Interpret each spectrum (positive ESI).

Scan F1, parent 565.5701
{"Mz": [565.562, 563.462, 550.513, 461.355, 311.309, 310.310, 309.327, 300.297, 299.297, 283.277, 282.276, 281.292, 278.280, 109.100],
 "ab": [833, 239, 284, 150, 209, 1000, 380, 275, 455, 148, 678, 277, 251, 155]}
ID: Composition C36H73N2O2+; not identified further. A better scan would help confirm this. Retention time: 587 s.

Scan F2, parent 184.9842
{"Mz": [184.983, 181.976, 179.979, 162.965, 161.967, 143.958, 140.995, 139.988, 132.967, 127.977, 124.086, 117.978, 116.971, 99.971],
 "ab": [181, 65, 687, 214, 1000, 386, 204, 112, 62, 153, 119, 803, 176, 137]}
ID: Reads as inorganic or metal-containing ion. Confidence 0.80. Retention time: 598 s.

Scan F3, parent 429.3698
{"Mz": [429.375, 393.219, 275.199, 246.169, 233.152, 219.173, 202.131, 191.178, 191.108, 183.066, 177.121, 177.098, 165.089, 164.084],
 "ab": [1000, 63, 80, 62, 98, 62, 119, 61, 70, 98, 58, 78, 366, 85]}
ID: Composition C29H49O2+; not identified further. A better scan would help confirm this. Retention time: 585 s.

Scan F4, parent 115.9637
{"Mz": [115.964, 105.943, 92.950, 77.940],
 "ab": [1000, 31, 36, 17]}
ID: Reads as inorganic or metal-containing ion. A better scan would help confirm this. Confidence 0.73. Retention time: 598 s.

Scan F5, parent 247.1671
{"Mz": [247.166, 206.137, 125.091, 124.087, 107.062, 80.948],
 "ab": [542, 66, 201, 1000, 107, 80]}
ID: Best ion formula, uncertain: C12H19N6+. A better scan would help confirm this. Confidence 0.90. Retention time: 595 s.
Peak assignments: 247.166 precursor; 124.087 C6H10N3+

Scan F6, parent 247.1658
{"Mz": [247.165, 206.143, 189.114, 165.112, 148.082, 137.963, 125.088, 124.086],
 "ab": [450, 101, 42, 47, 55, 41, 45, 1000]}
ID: Composition C12H19N6+; not identified further. A better scan would help confirm this. Confidence 0.92. Retention time: 599 s.
Peak assignments: 247.165 precursor; 189.114 C10H13N4+; 165.112 C8H13N4+; 124.086 C6H10N3+

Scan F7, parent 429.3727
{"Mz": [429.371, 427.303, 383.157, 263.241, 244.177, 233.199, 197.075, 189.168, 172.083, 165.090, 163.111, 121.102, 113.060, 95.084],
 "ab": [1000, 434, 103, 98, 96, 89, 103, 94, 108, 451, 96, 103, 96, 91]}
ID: Best ion formula, uncertain: C29H49O2+. Retention time: 586 s.

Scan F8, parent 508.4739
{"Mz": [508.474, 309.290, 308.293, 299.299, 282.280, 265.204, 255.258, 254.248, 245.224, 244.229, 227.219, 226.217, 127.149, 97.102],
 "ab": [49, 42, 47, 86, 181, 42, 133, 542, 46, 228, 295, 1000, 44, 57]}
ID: Best ion formula, uncertain: C32H62NO3+. A better scan would help confirm this. Confidence 0.74. Retention time: 586 s.
Peak assignments: 508.474 precursor; 308.293 C20H38NO+; 282.280 C18H36NO+; 254.248 C16H32NO+; 245.224 C18H29+; 226.217 C14H28NO+; 127.149 C9H19+

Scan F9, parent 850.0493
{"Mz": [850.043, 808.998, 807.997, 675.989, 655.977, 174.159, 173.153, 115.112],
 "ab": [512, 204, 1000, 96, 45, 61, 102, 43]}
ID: Mass differences fit C3H6 to 807.997. Small ions: 174.159 C8H20N3O+. No confident formula. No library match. Retention time: 586 s.

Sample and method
Sample origin: Homo sapiens
Acquired on: maXis
Study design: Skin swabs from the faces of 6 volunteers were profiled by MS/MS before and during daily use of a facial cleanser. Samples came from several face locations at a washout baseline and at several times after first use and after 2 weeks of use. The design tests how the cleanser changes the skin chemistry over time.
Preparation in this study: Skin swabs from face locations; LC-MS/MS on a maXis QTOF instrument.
Time: day 14, 4 hours after use
Treatment: Colgate facial cleanser
Material: facial skin swab
Data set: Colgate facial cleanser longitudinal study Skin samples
Tags: Facial cleanser, skin, temporal
MassIVE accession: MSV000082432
